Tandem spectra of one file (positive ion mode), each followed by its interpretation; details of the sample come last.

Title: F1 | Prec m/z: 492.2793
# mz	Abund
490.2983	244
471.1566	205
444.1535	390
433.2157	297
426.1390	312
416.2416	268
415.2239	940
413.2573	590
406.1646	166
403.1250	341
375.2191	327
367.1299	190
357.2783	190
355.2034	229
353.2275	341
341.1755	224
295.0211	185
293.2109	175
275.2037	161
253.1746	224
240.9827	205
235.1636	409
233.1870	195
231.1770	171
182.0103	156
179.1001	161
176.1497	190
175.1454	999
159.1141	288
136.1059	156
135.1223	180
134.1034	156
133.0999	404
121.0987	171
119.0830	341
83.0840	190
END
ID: Composition C23H42NO10+; not identified further. A better scan would help confirm this. Elutes at 5.4 min.

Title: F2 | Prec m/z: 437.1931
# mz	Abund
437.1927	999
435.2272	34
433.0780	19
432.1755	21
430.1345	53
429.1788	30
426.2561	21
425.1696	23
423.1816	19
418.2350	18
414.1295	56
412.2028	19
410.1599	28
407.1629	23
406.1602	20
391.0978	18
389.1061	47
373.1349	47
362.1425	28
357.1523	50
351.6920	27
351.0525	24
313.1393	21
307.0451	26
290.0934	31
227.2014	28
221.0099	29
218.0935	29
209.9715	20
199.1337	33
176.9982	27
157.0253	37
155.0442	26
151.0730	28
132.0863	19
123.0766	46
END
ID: Tentative composition C24H30NaO6+. A better scan would help confirm this. Elutes at 5.3 min.

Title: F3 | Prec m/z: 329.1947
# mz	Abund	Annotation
329.1933	47	C17H29O6+ (precursor)
150.1345	136
149.1314	999	C11H17+ (C6H12O6 lost)
123.1157	35
121.0984	97
108.0887	40
107.0851	149	C8H11+
93.0676	153	C7H9+
83.0839	56	C6H11+
81.0691	67	C6H9+
79.0531	47	C6H7+
END
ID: Likely formula C17H28O6 ([M+H]+, ion C17H29O6+). Likely class: Carboxylic acids and derivatives. Elutes at 5.3 min.

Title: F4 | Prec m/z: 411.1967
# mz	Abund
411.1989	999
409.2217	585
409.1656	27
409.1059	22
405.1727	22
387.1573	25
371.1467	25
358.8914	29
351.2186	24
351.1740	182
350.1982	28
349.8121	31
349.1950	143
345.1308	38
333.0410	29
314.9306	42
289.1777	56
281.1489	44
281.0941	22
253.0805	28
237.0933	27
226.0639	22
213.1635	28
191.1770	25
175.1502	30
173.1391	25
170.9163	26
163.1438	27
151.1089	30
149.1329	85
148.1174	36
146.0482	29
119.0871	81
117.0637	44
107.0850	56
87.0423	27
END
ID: Composition C19H32NaO8+; not identified further. A better scan would help confirm this. Elutes at 5.2 min.

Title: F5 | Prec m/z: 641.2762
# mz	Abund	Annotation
641.2803	999	C29H46NaO14+ (precursor)
639.2859	226
638.2888	85
631.3699	48
582.2610	79
582.0741	72
581.2692	285
581.2033	48
579.2869	136
561.3099	53
521.2347	129
481.2370	47
459.2803	47
405.1609	48	C14H29O13+
401.1962	78	C16H33O11+
344.2004	72
343.1192	57	C12H23O11+
335.2668	47
333.1915	64	C16H29O7+
308.1586	60
259.1743	81
253.2187	55
237.1227	50	C15H18NaO+
200.1402	67
199.1487	240	C15H19+
184.1250	66
165.0905	95	C10H13O2+
157.0988	79
148.0542	47
145.1008	64	C11H13+
136.0845	57
131.0833	104
111.0812	45	C7H11O+
95.0189	47
93.0687	45
85.0602	53
END
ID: Tentative composition C29H46NaO14+. A better scan would help confirm this. Elutes at 5.3 min.

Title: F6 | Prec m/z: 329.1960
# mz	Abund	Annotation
329.1945	57	C17H29O6+ (precursor)
327.2157	37
318.1690	48
311.2148	41
309.0421	94
293.1341	53
289.1760	46
289.1482	147
269.1711	133	C15H25O4+ (C2H4O2 lost)
266.1124	51
257.0930	55
235.1165	51	C10H19O6+ (C7H10 lost)
190.1663	69
189.1607	131	C14H21+ (C3H8O6 lost)
152.1241	87
150.1341	106
149.1304	999	C11H17+ (C6H12O6 lost)
148.9395	60
148.0541	55
122.1033	53
121.1008	62	C9H13+
107.0829	317	C8H11+
99.0176	76
98.9831	101
93.0686	214	C7H9+
84.0805	55
83.0872	138
81.0682	200	C6H9+
79.0544	133	C6H7+
END
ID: Likely formula C17H28O6 ([M+H]+, ion C17H29O6+). Likely class: Carboxylic acids and derivatives. Elutes at 5.3 min.

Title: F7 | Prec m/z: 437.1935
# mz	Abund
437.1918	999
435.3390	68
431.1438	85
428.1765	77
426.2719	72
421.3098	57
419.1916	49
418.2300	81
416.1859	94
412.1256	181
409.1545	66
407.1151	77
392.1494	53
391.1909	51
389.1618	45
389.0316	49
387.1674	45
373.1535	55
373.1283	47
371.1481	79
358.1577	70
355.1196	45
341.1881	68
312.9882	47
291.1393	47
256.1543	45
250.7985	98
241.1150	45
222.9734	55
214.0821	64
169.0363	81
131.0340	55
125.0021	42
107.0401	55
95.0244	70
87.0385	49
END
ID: Tentative composition C24H30NaO6+. A better scan would help confirm this. Elutes at 5.3 min.

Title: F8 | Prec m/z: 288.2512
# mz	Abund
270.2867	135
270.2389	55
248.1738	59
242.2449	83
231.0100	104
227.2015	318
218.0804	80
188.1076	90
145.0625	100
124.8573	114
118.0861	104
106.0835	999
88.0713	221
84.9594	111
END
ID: Composition C16H34NO3+; not identified further. A better scan would help confirm this. Some main peaks are unassigned, so the spectrum may be mixed. Elutes at 5.3 min.

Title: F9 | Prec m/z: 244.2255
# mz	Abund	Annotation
244.2259	961	C14H30NO2+ (precursor)
226.2161	63	C14H28NO+ (H2O lost)
225.0381	44
202.2155	999	C12H28NO+ (C2H2O lost)
202.1053	49
198.1769	60
186.2189	49	C12H28N+ (C2H2O2 lost)
184.2061	112	C12H26N+ (C2H4O2 lost)
150.9646	49
149.0622	104
123.1181	131
112.0475	117
END
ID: Composition C14H30NO2+; not identified further. A better scan would help confirm this. Elutes at 5.4 min.

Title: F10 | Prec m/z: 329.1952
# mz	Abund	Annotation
325.0834	33
269.1810	36
209.1535	48	C13H21O2+ (C4H8O4 lost)
183.1421	34
150.1359	122
149.1306	999	C11H17+ (C6H12O6 lost)
125.0931	43
123.1147	33
121.0998	149	C9H13+
107.0863	277	C8H11+
104.0602	31
93.0679	221	C7H9+
87.0441	38
81.0675	52	C6H9+
79.0542	37
END
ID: Likely formula C17H28O6 ([M+H]+, ion C17H29O6+). Likely class: Carboxylic acids and derivatives. Elutes at 5.3 min.

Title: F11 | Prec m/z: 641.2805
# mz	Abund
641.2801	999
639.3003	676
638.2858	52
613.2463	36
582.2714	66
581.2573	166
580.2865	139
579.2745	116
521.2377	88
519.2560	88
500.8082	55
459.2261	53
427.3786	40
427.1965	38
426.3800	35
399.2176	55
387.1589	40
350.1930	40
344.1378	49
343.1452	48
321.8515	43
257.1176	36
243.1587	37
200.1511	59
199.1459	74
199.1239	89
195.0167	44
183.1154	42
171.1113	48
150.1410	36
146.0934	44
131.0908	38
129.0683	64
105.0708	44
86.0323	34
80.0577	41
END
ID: Tentative composition C29H46NaO14+. A better scan would help confirm this. Elutes at 5.4 min.

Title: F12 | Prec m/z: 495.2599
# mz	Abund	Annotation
495.2575	999	C24H40NaO9+ (precursor)
493.2443	192
471.8900	74
449.2788	57
446.1667	89
438.2162	75
437.2606	66
437.2137	394
436.2378	60
435.2349	409
416.2415	141
415.2376	126	C23H36NaO5+ (CH4O4 lost)
407.1543	94
405.1601	115
392.2269	55
377.1878	151	C19H30NaO6+ (C5H10O3 lost)
375.2293	100	C17H36NaO7+ (C7H4O2 lost)
375.1961	87
357.2667	102
355.2065	192
317.1706	166	C17H26NaO4+ (C7H14O5 lost)
315.1973	83
288.1112	58
273.1438	57	C15H22NaO3+
255.2087	62
235.1675	262
176.1480	68
175.1469	449	C13H19+
174.1421	55
171.1044	58
147.1150	147
134.1024	70
119.0837	89
107.0864	53	C8H11+
95.0830	122
83.0845	58	C6H11+
END
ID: Tentative composition C24H40NaO9+. A better scan would help confirm this. Elutes at 5.4 min.

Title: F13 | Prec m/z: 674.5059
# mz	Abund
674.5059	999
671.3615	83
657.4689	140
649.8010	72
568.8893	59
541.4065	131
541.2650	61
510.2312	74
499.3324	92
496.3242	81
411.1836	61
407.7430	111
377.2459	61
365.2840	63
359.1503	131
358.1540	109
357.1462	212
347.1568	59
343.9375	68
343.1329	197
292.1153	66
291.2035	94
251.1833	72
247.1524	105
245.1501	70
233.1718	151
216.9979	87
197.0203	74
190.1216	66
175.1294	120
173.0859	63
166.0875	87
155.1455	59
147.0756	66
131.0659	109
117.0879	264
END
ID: Tentative composition C33H72NO12+. A better scan would help confirm this. Elutes at 5.4 min.

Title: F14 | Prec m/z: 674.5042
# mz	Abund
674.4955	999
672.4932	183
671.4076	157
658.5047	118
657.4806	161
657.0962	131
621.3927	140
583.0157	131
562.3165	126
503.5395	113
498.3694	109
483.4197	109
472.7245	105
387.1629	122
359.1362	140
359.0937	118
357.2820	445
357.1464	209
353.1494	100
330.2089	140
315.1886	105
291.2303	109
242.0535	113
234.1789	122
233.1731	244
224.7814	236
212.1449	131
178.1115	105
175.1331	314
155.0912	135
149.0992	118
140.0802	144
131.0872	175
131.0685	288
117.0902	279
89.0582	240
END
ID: Tentative composition C33H72NO12+. A better scan would help confirm this. Elutes at 5.4 min.

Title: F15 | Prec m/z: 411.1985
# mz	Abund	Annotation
411.1986	999	C19H32NaO8+ (precursor)
409.2215	152
409.1742	13
405.4174	7
405.1464	10
405.0921	6
395.2818	7
387.1540	19
360.1448	6
359.9413	9
355.2764	6
352.1850	35
351.2188	7
351.1784	152
349.2006	11
330.2090	7
323.2066	6
293.1660	7
292.1625	10
291.1557	57
233.1883	11
230.1513	6
209.1477	6
207.1745	8	C14H23O+
162.8240	6
150.1345	27
149.1316	121	C11H17+
127.0734	7
121.0995	17
109.1006	10	C8H13+
107.0847	34	C8H11+
104.0435	6
93.0674	30
83.0856	7	C6H11+
83.0104	14
81.0688	11	C6H9+
END
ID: Likely formula C19H32O8 ([M+Na]+, ion C19H32NaO8+). Likely class: Carboxylic acids and derivatives. Elutes at 5.3 min.

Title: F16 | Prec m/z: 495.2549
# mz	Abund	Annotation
495.2563	999	C24H40NaO9+ (precursor)
493.3030	65
493.2372	81
475.1916	44
471.1870	55
460.1354	49
438.1995	70
437.2117	190
435.2366	169
434.2204	39
432.7937	49
416.2289	46
415.2357	40
411.7282	40
388.1382	40
387.1505	41
378.1985	79
377.1967	86	C21H29O6+ (C3H11NaO3 lost)
375.2112	136
374.1967	41
368.2494	61
355.2072	69
350.1187	36
319.1996	41
315.1882	41	C18H28NaO3+ (C6H12O6 lost)
285.1438	40	C16H22NaO3+
257.1491	62
236.1749	66
201.9235	40
176.1495	67
175.1463	304
173.1291	58
145.0982	59
133.0990	105
120.0857	49
119.0838	151
END
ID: Tentative composition C24H40NaO9+. A better scan would help confirm this. Elutes at 5.4 min.

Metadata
Sample origin: Homo sapiens
Mass spectrometer: maXis impact HD
Material: stool (fecal swab)
Extract: 90% ethanol-water
Method: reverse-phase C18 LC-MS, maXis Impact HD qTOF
Title: American Gut Phase 1 - Metabolomics
